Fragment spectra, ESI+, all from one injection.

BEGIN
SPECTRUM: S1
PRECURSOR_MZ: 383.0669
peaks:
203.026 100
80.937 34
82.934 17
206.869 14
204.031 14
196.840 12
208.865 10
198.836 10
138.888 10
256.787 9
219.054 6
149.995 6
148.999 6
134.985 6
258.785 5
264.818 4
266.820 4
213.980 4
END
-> Likely inorganic or metal-containing ion. RT 16 s.

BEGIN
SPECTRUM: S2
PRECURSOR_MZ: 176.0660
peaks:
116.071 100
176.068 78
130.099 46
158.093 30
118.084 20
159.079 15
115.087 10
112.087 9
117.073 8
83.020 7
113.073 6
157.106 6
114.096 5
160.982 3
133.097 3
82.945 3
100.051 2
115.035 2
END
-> No confident formula. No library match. RT 18 s.

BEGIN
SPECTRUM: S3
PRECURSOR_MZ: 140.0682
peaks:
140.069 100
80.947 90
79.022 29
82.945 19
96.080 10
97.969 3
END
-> Best ion formula, uncertain: C5H11NNaO2+. Another ion of the same compound would help confirm this. Some main peaks are unassigned, so the spectrum may be mixed. RT 18 s.

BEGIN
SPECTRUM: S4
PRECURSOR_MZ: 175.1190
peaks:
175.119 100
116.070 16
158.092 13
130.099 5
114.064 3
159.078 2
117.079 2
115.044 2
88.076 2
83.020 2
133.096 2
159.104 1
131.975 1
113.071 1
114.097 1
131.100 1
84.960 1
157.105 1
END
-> [M+H]+ of C6H14N4O2; probably Arginine, NC(N)=NCCCC(N)C(=O)O or a near isomer. Likely class: Carboxylic acids and derivatives. A better scan would help confirm this. RT 20 s.
Structure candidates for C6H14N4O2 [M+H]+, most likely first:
- Arginine, NC(N)=NCCCC(N)C(=O)O: 0.46
- 3-amino-5-(diaminomethylideneamino)pentanoic acid, N=C(N)NCCC(N)CC(=O)O: 0.04
- other: 0.50
Fragment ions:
- 175.119: C6H15N4O2+ precursor
- 158.092: C6H12N3O2+
- 116.070: C5H10NO2+
- 113.071: C5H9N2O+
- 88.076: C4H10NO+

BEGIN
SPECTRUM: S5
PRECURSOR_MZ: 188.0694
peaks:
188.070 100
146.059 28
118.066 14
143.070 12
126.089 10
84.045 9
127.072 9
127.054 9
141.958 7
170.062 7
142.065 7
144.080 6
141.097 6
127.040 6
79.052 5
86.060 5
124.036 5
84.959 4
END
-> Best ion formula, uncertain: C6H11ClN5+. A better scan would help confirm this. RT 23 s.

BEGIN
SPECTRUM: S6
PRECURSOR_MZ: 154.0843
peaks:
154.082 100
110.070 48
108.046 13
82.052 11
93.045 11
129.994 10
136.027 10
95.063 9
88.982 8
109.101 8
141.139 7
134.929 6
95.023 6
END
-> By mass alone: 93.045 C5H5N2+. No confident formula. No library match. RT 26 s.

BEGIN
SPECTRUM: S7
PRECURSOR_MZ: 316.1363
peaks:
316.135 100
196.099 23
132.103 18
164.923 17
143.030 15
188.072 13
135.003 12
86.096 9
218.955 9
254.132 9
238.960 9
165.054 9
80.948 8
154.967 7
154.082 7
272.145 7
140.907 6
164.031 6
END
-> Best ion formula, uncertain: C12H23NNaO7+. A better scan would help confirm this. RT 28 s.

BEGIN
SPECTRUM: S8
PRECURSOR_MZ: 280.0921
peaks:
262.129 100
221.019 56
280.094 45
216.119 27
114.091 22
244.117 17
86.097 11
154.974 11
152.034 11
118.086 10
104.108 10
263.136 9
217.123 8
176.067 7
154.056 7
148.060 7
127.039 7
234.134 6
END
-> Best ion formula, uncertain: C8H20NNaO6P+. RT 28 s.

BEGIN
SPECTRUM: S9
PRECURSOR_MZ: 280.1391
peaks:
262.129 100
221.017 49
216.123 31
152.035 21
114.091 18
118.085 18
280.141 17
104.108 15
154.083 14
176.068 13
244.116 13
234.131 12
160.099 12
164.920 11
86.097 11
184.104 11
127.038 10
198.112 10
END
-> Best ion formula, uncertain: C11H22NO7+. RT 29 s.
Structure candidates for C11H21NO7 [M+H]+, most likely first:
- CC(C)C(NCC(=O)C(O)C(O)C(O)CO)C(=O)O: 0.10
- N-(1-deoxy-fructopyranos-1-yl)-valine betaine, CC(C)C(NCC1(O)OCC(O)C(O)C1O)C(=O)O: 0.10
- N-(1-Deoxy-1-fructosyl)valine, CC(C)C(NCC1(O)OC(CO)C(O)C1O)C(=O)O: 0.08
- other: 0.72
Fragment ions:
- 280.141: C11H22NO7+ precursor
- 262.129: C11H20NO6+
- 216.123: C10H18NO4+
- 152.035: C7H6NO3+
- 114.091: C6H12NO+
- 104.108: C5H14NO+
- 86.097: C5H12N+

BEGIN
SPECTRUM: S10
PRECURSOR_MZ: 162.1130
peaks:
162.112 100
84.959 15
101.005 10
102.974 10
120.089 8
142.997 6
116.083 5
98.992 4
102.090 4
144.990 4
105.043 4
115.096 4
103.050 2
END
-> Ion formula C7H16NO3+; adduct and structure open. A better scan would help confirm this. RT 31 s.

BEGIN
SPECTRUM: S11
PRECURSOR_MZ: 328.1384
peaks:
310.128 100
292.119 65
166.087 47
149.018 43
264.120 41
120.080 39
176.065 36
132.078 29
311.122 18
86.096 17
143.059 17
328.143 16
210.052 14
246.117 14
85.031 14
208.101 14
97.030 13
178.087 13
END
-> Best ion formula, uncertain: C15H22NO7+. A better scan would help confirm this. RT 34 s.
Fragment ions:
- 328.143: C15H22NO7+ precursor
- 310.128: C15H20NO6+
- 292.119: C15H18NO5+
- 210.052: C10H10O5+•
- 178.087: C10H12NO2+
- 166.087: C9H12NO2+
- 120.080: C8H10N+
- 86.096: C5H12N+

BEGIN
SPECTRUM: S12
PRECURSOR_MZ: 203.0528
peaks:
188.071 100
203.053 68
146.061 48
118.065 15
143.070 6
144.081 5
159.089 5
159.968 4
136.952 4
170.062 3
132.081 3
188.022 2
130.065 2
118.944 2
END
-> Best ion formula, uncertain: C12H11OS+. Possibly formed in the source. Some main peaks are unassigned, so the spectrum may be mixed. RT 35 s.

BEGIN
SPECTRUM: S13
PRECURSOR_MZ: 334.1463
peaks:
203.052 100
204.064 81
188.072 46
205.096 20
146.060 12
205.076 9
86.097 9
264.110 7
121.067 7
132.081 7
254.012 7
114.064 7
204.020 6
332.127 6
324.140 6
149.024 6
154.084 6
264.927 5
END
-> Best ion formula, uncertain: C18H24NO3S+. A better scan would help confirm this. RT 37 s.

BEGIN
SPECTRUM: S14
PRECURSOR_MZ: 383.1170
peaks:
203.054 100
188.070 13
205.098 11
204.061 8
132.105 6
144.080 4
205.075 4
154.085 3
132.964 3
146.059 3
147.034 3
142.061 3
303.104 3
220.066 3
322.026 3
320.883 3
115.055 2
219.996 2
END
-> Best ion formula, uncertain: C12H24NaO12+. A better scan would help confirm this. RT 38 s.

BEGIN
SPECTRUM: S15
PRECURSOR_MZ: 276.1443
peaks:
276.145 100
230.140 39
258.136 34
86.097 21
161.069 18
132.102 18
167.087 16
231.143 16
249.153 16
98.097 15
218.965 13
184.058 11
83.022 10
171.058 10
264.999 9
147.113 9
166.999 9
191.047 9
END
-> Ion formula C12H22NO6+; adduct and structure open. RT 41 s.

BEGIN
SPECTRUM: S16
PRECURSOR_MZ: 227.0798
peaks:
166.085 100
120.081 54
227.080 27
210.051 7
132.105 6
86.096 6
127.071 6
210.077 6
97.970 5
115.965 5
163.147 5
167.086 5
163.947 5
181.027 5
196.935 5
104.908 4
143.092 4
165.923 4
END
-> Best ion formula, uncertain: C11H12N2NaO2+. Another ion of the same compound would help confirm this. RT 41 s.

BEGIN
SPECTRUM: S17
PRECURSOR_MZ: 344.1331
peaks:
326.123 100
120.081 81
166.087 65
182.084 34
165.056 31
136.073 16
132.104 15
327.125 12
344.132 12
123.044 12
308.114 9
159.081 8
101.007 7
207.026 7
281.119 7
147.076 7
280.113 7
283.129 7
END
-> C15H22NO8+; most likely C15H21NO8 as [M+H]+. No structure assigned. A better scan would help confirm this. RT 41 s.
Structure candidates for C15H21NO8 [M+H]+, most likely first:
- N-Fructosyl tyrosine, O=C(O)C(Cc1ccc(O)cc1)NCC1(O)OC(CO)C(O)C1O: 0.07
- O=C(O)C(Cc1ccccc1)NCC(O)C(O)C(O)C(O)C(=O)O: 0.07
- N-(1-deoxy-fructopyranos-1-yl)-tyrosine betaine, O=C(O)C(Cc1ccc(O)cc1)NCC1(O)OCC(O)C(O)C1O: 0.06
- O=C(O)C(Cc1ccc(O)cc1)NCC(=O)C(O)C(O)C(O)CO: 0.03
- other: 0.77
Fragment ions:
- 344.132: C15H22NO8+ precursor
- 326.123: C15H20NO7+
- 308.114: C15H18NO6+
- 166.087: C9H12NO2+
- 159.081: C11H11O+
- 123.044: C7H7O2+
- 120.081: C8H10N+

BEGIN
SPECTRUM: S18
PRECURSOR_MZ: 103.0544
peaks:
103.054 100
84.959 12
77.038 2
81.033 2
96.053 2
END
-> Best ion formula, uncertain: C8H7+. A better scan would help confirm this. RT 43 s.

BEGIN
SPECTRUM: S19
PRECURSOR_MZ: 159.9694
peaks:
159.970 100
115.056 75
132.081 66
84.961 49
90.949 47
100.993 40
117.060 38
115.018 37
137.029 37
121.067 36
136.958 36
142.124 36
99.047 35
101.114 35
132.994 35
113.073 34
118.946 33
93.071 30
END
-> Best ion formula, uncertain: C4H2NO4S+. A better scan would help confirm this. Some main peaks are unassigned, so the spectrum may be mixed. RT 44 s.

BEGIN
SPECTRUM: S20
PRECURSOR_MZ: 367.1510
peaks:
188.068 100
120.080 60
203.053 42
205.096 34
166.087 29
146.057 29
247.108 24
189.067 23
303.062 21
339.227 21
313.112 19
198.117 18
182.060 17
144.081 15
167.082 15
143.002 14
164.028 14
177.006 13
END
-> Best ion formula, uncertain: C17H23N2O7+. This spectrum alone may not be enough to confirm it. RT 46 s.

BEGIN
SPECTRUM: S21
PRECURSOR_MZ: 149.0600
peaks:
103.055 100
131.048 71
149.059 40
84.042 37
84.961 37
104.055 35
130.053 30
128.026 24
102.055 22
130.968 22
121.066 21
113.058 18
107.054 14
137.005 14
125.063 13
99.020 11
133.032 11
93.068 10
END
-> C9H9O2+; most likely C9H8O2 as [M+H]+. No structure assigned. RT 48 s.

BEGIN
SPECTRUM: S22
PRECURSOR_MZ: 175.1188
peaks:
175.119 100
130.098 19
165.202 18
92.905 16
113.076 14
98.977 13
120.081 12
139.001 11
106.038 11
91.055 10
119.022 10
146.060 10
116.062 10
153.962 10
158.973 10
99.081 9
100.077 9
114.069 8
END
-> Ion formula C6H15N4O2+; adduct and structure open. A better scan would help confirm this. RT 49 s.

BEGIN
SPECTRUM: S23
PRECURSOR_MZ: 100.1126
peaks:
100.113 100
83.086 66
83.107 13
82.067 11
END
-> Best ion formula, uncertain: C6H14N+. RT 59 s.
Fragment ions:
- 100.113: C6H14N+ precursor
- 83.086: C6H11+

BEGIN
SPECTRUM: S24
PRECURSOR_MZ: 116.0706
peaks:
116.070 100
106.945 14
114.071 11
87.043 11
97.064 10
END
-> Best ion formula, uncertain: C5H10NO2+. RT 60 s.

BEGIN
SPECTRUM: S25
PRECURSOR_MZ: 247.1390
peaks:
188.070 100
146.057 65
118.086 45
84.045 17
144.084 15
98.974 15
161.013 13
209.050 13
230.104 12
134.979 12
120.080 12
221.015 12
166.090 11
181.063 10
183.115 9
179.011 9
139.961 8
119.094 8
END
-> By mass alone: 118.086 C5H12NO2+, 84.045 C4H6NO+. No confident formula. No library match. RT 65 s.

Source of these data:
Organism: Homo sapiens
Mass spectrometer: maXis 4G
Preparation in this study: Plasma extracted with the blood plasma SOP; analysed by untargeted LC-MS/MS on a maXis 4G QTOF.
Clinical group: healthy
Material: blood plasma
Dataset: Nobel twin study blood plasma
